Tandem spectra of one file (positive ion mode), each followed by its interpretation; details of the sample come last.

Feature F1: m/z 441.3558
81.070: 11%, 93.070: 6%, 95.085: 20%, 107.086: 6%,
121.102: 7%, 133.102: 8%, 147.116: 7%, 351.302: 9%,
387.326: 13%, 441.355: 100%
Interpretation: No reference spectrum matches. Ranked ion formulas (unconfirmed): C26H49O5+ 0.17. Small ions: 147.116 C11H15+, 107.086 C8H11+, 95.085 C7H11+, 93.070 C7H9+, 81.070 C6H9+. It comes off at 342 s.

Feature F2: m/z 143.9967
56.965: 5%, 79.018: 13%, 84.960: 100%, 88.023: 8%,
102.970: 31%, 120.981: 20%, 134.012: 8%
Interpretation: Reads as calcium adduct ion (CaC3H6NO3+). It comes off at 279 s.

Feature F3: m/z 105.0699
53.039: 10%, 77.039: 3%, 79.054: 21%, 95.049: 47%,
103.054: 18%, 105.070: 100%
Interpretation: The ion is C8H9+. It comes off at 265 s.

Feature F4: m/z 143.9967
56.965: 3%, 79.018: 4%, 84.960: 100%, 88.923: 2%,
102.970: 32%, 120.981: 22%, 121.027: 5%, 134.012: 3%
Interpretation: Reads as inorganic or metal-containing ion. It comes off at 229 s.

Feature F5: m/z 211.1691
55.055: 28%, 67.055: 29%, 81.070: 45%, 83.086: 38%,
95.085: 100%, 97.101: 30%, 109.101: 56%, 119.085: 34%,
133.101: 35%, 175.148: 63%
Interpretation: Probably FA 13:1;O, C13H24O3, as [M+H-H2O]+. It comes off at 285 s.
Fragment ions: m/z 55.055 C4H7+; m/z 67.055 C5H7+; m/z 81.070 C6H9+; m/z 83.086 C6H11+; m/z 95.085 C7H11+; m/z 97.101 C7H13+; m/z 109.101 C8H13+; m/z 133.101 C10H13+ loss of C3H10O2; m/z 175.148 C13H19+ loss of 2 H2O

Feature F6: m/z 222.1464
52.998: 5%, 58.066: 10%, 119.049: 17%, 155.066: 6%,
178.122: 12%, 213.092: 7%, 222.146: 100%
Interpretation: Ion formula probably C11H21NNaO2+. This ion alone may not settle the call. It comes off at 228 s.

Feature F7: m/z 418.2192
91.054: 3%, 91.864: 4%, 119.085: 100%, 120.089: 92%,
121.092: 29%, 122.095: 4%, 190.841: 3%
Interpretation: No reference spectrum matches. No confident formula. Small ions: 119.085 C9H11+. It comes off at 335 s.

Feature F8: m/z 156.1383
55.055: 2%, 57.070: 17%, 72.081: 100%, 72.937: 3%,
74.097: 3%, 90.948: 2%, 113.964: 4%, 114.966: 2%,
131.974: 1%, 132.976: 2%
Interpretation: Likely formula C9H17NO ([M+H]+, ion C9H18NO+). It comes off at 201 s.
Fragment ions: m/z 57.070 C4H9+ loss of C5H9NO; m/z 72.081 C4H10N+ loss of C5H8O

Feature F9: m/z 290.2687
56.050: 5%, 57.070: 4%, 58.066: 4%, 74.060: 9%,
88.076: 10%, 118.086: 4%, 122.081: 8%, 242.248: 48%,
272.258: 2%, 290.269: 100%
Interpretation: [M+H]+ of C16H35NO3; a weak lead is N,N-bis(2-hydroxyethyl)dodecan-1-amine oxide, CCCCCCCCCCCC[N+]([O-])(CCO)CCO or something close to it. Class: Organonitrogen compounds. It comes off at 307 s.
Fragment ions: m/z 56.050 C3H6N+; m/z 57.070 C4H9+; m/z 58.066 C3H8N+; m/z 74.060 C3H8NO+; m/z 88.076 C4H10NO+; m/z 118.086 C5H12NO2+; m/z 122.081 C4H12NO3+; m/z 242.248 C15H32NO+ loss of CH4O2; m/z 272.258 C16H34NO2+ loss of H2O; m/z 290.269 C16H36NO3+ (precursor)
Possible structures for C16H35NO3 [M+H]+ (probability): N,N-bis(2-hydroxyethyl)dodecan-1-amine oxide, CCCCCCCCCCCC[N+]([O-])(CCO)CCO 0.47; other 0.53

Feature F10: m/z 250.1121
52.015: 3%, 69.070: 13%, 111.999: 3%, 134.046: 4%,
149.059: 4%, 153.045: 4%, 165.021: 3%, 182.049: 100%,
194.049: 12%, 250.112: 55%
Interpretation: [M+H]+ of C11H15N5S; best candidate, uncertain: N-(3-methylbut-2-enyl)-2-methylsulfanyl-7H-purin-6-amine, CSc1nc(NCC=C(C)C)c2[nH]cnc2n1. It comes off at 252 s.
Fragment ions: m/z 69.070 C5H9+; m/z 134.046 C5H4N5+; m/z 182.049 C6H8N5S+ loss of C5H8; m/z 194.049 C7H8N5S+ loss of C4H8; m/z 250.112 C11H16N5S+ (precursor)
Possible structures for C11H15N5S [M+H]+ (probability): N-(3-methylbut-2-enyl)-2-methylsulfanyl-7H-purin-6-amine, CSc1nc(NCC=C(C)C)c2[nH]cnc2n1 0.61; other 0.39

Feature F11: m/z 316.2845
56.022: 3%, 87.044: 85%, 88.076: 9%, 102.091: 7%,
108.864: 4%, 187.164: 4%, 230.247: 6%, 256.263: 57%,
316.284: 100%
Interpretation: [M+H]+ of C18H37NO3; a weak lead is 2-[dodecyl(2-hydroxyethyl)amino]ethyl acetate, CCCCCCCCCCCCN(CCO)CCOC(C)=O or something close to it. It comes off at 323 s.
Fragment ions: m/z 87.044 C4H7O2+; m/z 88.076 C4H10NO+; m/z 102.091 C5H12NO+; m/z 230.247 C14H32NO+ loss of C4H6O2; m/z 256.263 C16H34NO+ loss of C2H4O2; m/z 316.284 C18H38NO3+ (precursor)
Possible structures for C18H37NO3 [M+H]+ (probability): 2-[dodecyl(2-hydroxyethyl)amino]ethyl acetate, CCCCCCCCCCCCN(CCO)CCOC(C)=O 0.35; other 0.65

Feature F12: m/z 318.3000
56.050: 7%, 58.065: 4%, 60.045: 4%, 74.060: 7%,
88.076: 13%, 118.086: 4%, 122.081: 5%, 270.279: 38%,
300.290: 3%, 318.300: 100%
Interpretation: [M+H]+ of C18H39NO3; a weak lead is N,N-bis(2-hydroxyethyl)tetradecan-1-amine oxide, CCCCCCCCCCCCCC[N+]([O-])(CCO)CCO or something close to it. Class: Organonitrogen compounds. It comes off at 349 s.
Fragment ions: m/z 56.050 C3H6N+; m/z 58.065 C3H8N+; m/z 60.045 C2H6NO+; m/z 74.060 C3H8NO+; m/z 88.076 C4H10NO+; m/z 118.086 C5H12NO2+; m/z 122.081 C4H12NO3+; m/z 270.279 C17H36NO+ loss of CH4O2; m/z 300.290 C18H38NO2+ loss of H2O; m/z 318.300 C18H40NO3+ (precursor)
Possible structures for C18H39NO3 [M+H]+ (probability): N,N-bis(2-hydroxyethyl)tetradecan-1-amine oxide, CCCCCCCCCCCCCC[N+]([O-])(CCO)CCO 0.67; other 0.33

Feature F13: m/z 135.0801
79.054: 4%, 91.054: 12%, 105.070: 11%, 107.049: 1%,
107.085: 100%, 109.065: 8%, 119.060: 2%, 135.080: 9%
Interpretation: Likely formula C9H10O ([M+H]+, ion C9H11O+). Class: Benzene and substituted derivatives. It comes off at 332 s.
Fragment ions: m/z 79.054 C6H7+ loss of C3H4O; m/z 91.054 C7H7+ loss of C2H4O; m/z 105.070 C8H9+ loss of CH2O; m/z 107.085 C8H11+ loss of CO; m/z 109.065 C7H9O+ loss of C2H2; m/z 135.080 C9H11O+ (precursor)
Possible structures for C9H10O [M+H]+ (probability): 3,4-Dimethylbenzaldehyde, Cc1ccc(C=O)cc1C 0.15; 2,4-Dimethylbenzaldehyde, Cc1ccc(C=O)c(C)c1 0.07; 3,5-Dimethylbenzaldehyde, Cc1cc(C)cc(C=O)c1 0.04; other 0.74

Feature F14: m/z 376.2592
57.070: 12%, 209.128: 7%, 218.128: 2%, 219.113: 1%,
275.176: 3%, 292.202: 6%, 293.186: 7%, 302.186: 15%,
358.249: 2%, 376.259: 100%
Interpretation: Likely CC(C)(C)C(=O)Nc1cc(NC(=O)C(C)(C)C)cc(NC(=O)C(C)(C)C)c1 (C21H33N3O3, [M+H]+). Class: Benzene and substituted derivatives. It comes off at 321 s.
Fragment ions: m/z 57.070 C4H9+; m/z 209.128 C11H17N2O2+; m/z 218.128 C12H16N3O+; m/z 219.113 C12H15N2O2+; m/z 275.176 C16H23N2O2+; m/z 292.202 C16H26N3O2+ loss of C5H8O; m/z 293.186 C16H25N2O3+ loss of C5H9N; m/z 302.186 C17H24N3O2+ loss of C4H10O; m/z 358.249 C21H32N3O2+ loss of H2O; m/z 376.259 C21H34N3O3+ (precursor)
Possible structures for C21H33N3O3 [M+H]+ (probability): CC(C)(C)C(=O)Nc1cc(NC(=O)C(C)(C)C)cc(NC(=O)C(C)(C)C)c1 0.75; other 0.25

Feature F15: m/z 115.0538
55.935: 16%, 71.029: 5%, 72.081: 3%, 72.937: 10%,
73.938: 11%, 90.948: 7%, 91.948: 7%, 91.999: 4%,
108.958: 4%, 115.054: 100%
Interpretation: Reads as inorganic or metal-containing ion. A better scan would help confirm this. It comes off at 264 s.

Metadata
Source given for the study: environmental samples
Instrument: Q Exactive
Preparation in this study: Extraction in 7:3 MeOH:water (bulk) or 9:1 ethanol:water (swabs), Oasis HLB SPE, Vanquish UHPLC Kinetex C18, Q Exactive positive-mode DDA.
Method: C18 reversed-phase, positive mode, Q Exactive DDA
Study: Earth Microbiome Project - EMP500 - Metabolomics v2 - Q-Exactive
